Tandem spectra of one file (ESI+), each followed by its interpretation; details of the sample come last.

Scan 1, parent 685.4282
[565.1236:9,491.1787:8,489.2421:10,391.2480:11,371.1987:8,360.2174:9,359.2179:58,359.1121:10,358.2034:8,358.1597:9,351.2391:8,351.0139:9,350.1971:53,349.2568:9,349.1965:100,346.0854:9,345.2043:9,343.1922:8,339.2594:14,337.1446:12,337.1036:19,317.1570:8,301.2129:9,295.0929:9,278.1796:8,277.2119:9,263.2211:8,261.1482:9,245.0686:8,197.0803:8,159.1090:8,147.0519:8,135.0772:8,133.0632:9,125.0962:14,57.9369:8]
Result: Ion formula probably C38H62NaO9+. Confidence 0.58. Eluted at 354 s.
Assigned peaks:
- m/z 489.2421 C25H38NaO8+ (loss of C13H24O)
- m/z 359.2179 C20H32NaO4+
- m/z 351.2391 C17H35O7+
- m/z 349.2568 C18H37O6+
- m/z 343.1922 C21H27O4+
- m/z 301.2129 C18H30NaO2+
- m/z 295.0929 C16H16NaO4+
- m/z 277.2119 C16H30NaO2+
- m/z 263.2211 C14H31O4+
- m/z 197.0803 C10H13O4+
- m/z 135.0772 C7H12NaO+
- m/z 133.0632 C7H10NaO+
- m/z 125.0962 C8H13O+

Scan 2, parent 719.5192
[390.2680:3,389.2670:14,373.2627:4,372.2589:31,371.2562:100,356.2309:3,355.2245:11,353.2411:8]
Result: Formula candidates: C39H76O9P+ (score 0.25, explains 100%). Eluted at 419 s.

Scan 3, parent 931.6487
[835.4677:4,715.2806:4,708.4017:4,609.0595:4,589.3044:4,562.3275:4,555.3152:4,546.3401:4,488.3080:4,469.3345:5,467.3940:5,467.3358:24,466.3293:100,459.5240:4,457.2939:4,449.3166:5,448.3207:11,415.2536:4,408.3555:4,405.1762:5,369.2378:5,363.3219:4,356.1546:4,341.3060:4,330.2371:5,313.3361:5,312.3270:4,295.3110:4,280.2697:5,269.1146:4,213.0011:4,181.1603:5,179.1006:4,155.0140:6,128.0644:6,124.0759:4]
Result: Tentatively the lipid LPE O-18:1 (C23H48NO6P, [2M+H]+). This ion alone may not settle the call. Confidence 0.56. Eluted at 422 s.
Assigned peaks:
- m/z 562.3275 C24H54NO9P2+
- m/z 312.3270 C20H42NO+
- m/z 295.3110 C19H39N2+
- m/z 124.0759 C7H10NO+

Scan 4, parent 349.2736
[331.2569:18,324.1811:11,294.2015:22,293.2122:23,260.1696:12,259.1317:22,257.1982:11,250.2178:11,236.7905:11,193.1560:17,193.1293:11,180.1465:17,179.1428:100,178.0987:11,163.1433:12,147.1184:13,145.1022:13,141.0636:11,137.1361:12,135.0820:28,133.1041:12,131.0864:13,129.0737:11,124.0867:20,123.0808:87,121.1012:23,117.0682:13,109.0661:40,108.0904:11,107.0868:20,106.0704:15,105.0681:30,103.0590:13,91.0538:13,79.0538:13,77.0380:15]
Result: The ion is C22H37O3+. Some main peaks are unassigned, so the spectrum may be mixed. Eluted at 424 s.

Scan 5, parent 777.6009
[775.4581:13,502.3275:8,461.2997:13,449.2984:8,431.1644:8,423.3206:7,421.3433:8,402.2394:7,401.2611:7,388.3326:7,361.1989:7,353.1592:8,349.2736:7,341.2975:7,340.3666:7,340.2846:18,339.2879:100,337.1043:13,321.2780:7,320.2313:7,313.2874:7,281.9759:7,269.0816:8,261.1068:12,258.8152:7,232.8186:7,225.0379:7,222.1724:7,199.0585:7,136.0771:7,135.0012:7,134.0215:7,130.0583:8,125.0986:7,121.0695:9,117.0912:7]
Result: Ion formula probably C43H86O9P+. Eluted at 485 s.
Assigned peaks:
- m/z 461.2997 C24H46O6P+
- m/z 349.2736 C22H37O3+
- m/z 339.2879 C21H39O3+
- m/z 321.2780 C21H37O2+
- m/z 313.2874 C23H37+
- m/z 225.0379 C10H9O6+
- m/z 199.0585 C9H11O5+
- m/z 117.0912 C6H13O2+

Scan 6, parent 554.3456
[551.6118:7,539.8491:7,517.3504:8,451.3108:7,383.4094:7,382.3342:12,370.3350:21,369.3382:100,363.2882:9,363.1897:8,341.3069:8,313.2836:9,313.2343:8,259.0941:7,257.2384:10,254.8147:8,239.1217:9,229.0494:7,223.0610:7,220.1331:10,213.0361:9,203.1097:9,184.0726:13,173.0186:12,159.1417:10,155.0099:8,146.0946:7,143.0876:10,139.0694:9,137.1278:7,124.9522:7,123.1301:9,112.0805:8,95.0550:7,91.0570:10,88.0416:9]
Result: Probably LPS 20:0, C26H52NO9P, as [M+H]+. Confidence 0.75. Eluted at 489 s.
Assigned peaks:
- m/z 382.3342 C23H44NO3+ (loss of C3H9O6P)
- m/z 369.3382 C23H45O3+ (loss of C3H8NO6P)
- m/z 363.2882 C23H39O3+ (loss of C3H14NO6P)
- m/z 341.3069 C21H41O3+
- m/z 259.0941 C8H20O7P+
- m/z 229.0494 C13H9O4+
- m/z 223.0610 C11H11O5+
- m/z 220.1331 C13H18NO2+
- m/z 184.0726 C5H15NO4P+
- m/z 155.0099 C3H8O5P+

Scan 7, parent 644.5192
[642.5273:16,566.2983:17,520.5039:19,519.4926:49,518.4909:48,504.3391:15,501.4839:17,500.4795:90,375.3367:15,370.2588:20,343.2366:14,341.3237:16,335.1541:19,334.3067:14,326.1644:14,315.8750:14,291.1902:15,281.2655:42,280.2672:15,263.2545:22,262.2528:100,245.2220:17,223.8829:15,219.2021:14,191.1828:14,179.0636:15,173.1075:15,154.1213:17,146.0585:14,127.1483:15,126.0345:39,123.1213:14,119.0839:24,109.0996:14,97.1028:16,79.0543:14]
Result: By mass alone: 127.1483 C9H19+, 79.0543 C6H7+. Eluted at 489 s.

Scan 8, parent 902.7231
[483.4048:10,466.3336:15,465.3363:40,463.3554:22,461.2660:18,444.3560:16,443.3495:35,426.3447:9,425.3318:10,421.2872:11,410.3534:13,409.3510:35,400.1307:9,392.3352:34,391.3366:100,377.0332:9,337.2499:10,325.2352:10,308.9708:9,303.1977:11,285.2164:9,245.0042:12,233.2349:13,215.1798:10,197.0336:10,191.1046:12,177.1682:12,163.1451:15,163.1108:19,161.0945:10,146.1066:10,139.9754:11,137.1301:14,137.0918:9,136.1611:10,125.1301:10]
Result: Ion formula probably C58H96NO6+. Confidence 0.83. Eluted at 523 s.
Assigned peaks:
- m/z 483.4048 C29H55O5+
- m/z 466.3336 C30H44NO3+
- m/z 465.3363 C31H45O3+
- m/z 463.3554 C32H47O2+
- m/z 461.2660 C30H37O4+
- m/z 443.3495 C29H47O3+
- m/z 421.2872 C32H37+
- m/z 392.3352 C21H46NO5+
- m/z 391.3366 C29H43+
- m/z 337.2499 C24H33O+
- m/z 325.2352 C19H33O4+
- m/z 215.1798 C16H23+
- m/z 163.1108 C11H15O+

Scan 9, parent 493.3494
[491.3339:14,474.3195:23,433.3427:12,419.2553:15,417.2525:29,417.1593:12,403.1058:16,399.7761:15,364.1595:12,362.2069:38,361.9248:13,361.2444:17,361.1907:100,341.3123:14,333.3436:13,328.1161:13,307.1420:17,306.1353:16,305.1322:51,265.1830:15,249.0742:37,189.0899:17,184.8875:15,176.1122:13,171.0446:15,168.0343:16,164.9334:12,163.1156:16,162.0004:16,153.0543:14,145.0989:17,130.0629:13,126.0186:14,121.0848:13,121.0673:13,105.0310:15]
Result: By mass alone: 126.0186 C5H4NO3+, 121.0848 C5H13O3+. Eluted at 540 s.

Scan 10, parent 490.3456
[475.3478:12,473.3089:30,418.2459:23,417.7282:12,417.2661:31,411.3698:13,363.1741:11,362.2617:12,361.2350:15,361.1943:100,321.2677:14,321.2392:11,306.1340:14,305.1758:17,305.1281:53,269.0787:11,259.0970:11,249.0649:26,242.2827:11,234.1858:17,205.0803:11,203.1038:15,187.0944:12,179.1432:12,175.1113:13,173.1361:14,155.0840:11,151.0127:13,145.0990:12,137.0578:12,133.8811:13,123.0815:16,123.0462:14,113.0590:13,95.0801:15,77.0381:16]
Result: By mass alone: 123.0815 C8H11O+. Eluted at 542 s.

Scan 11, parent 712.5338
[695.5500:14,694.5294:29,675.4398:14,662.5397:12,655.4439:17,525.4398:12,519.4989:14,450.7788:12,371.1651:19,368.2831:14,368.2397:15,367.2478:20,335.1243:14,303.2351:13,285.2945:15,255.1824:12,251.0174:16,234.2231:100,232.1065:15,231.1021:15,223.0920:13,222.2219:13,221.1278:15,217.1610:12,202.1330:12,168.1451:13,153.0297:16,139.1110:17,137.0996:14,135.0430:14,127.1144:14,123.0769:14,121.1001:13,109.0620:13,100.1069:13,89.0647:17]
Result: Ion formula probably C40H74NO9+. Eluted at 575 s.

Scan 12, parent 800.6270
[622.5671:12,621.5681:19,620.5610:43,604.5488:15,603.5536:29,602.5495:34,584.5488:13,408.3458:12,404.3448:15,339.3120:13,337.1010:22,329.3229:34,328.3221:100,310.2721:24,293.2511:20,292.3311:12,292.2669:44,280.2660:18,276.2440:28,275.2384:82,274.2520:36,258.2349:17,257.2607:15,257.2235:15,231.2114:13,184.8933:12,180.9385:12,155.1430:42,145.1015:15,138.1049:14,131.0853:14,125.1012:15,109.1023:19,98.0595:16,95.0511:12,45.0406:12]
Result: Ion formula probably C45H86NO10+. Confidence 0.60. Eluted at 582 s.
Assigned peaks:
- m/z 620.5610 C39H74NO4+ (loss of C6H12O6)
- m/z 602.5495 C39H72NO3+ (loss of C6H14O7)
- m/z 408.3458 C25H46NO3+
- m/z 328.3221 C20H42NO2+
- m/z 310.2721 C19H36NO2+
- m/z 275.2384 C19H31O+
- m/z 274.2520 C19H32N+
- m/z 231.2114 C17H27+
- m/z 155.1430 C10H19O+
- m/z 145.1015 C11H13+
- m/z 131.0853 C10H11+
- m/z 109.1023 C8H13+
- m/z 98.0595 C5H8NO+

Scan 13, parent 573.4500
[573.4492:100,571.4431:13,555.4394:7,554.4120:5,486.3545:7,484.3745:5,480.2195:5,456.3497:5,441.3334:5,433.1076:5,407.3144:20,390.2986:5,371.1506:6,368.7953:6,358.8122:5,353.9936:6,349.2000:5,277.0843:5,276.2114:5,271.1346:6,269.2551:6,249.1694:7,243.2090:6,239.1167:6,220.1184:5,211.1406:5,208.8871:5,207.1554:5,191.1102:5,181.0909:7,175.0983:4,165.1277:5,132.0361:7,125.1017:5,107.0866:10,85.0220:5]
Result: Losses from the precursor: H2O to 555.4394. By mass alone: 107.0866 C8H11+. Eluted at 603 s.

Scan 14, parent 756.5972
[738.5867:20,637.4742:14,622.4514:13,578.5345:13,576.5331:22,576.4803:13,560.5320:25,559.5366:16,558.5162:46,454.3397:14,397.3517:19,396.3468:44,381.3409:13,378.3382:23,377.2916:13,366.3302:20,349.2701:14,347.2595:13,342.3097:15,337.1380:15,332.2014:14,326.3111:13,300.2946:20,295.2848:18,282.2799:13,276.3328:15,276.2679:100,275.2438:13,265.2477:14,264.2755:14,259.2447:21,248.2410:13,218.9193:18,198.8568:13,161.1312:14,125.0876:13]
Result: Probably HexCer 37:2;O3, C43H81NO9, as [M+H]+. Confidence 0.75. Eluted at 620 s.
Assigned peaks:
- m/z 738.5867 C43H80NO8+ (loss of H2O)
- m/z 576.5331 C37H70NO3+ (loss of C6H12O6)
- m/z 576.4803 C32H66NO7+ (loss of C11H16O2)
- m/z 454.3397 C22H48NO8+
- m/z 396.3468 C24H46NO3+
- m/z 378.3382 C24H44NO2+
- m/z 377.2916 C20H41O6+
- m/z 347.2595 C22H35O3+
- m/z 332.2014 C23H26NO+
- m/z 282.2799 C18H36NO+
- m/z 276.2679 C19H34N+
- m/z 161.1312 C12H17+

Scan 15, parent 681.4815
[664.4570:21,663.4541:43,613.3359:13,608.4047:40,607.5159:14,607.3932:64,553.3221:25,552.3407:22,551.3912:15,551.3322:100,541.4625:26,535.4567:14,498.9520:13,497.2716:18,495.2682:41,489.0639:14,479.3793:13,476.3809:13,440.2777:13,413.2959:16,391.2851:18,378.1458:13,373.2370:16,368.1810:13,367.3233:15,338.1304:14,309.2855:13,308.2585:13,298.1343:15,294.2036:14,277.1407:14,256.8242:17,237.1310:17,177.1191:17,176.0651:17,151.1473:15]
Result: Tentatively Tris(2,4-di-tert-butylphenyl)phosphate, CC(C)(C)c1ccc(OP(=O)(Oc2ccc(C(C)(C)C)cc2C(C)(C)C)Oc2ccc(C(C)(C)C)cc2C(C)(C)C)c(C(C)(C)C)c1 or a related isomer (C42H63O4P, [M+NH4]+). The selected precursor is its M+1 isotope peak. Confidence 0.50. Eluted at 673 s.

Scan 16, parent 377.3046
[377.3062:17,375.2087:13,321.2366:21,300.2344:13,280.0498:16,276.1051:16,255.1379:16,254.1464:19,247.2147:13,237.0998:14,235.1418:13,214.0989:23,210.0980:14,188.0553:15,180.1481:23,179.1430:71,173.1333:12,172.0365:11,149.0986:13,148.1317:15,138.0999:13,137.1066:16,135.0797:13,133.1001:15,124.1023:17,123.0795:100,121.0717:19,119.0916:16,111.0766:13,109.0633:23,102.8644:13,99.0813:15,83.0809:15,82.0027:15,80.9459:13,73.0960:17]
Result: The ion is C24H41O3+. Some main peaks are unassigned, so the spectrum may be mixed. Eluted at 683 s.

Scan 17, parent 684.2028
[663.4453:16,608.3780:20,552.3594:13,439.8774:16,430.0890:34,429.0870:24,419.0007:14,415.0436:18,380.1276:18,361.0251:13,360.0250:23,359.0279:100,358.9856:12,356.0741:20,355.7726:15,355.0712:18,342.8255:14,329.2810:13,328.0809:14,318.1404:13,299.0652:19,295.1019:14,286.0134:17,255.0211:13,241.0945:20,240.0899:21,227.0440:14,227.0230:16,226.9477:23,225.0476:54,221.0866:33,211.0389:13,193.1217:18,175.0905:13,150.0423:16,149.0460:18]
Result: Reads as siloxane background ion. A better scan would help confirm this. Confidence 0.93. Eluted at 697 s.

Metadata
Species: Porites
Acquired on: maXis
Study design: Coral (Porites) samples were collected to allow 3D visualization of the coral metabolome.
Sample metadata: material: coral tissue
Title: 3D Coral Metabolomics
Tags: coral
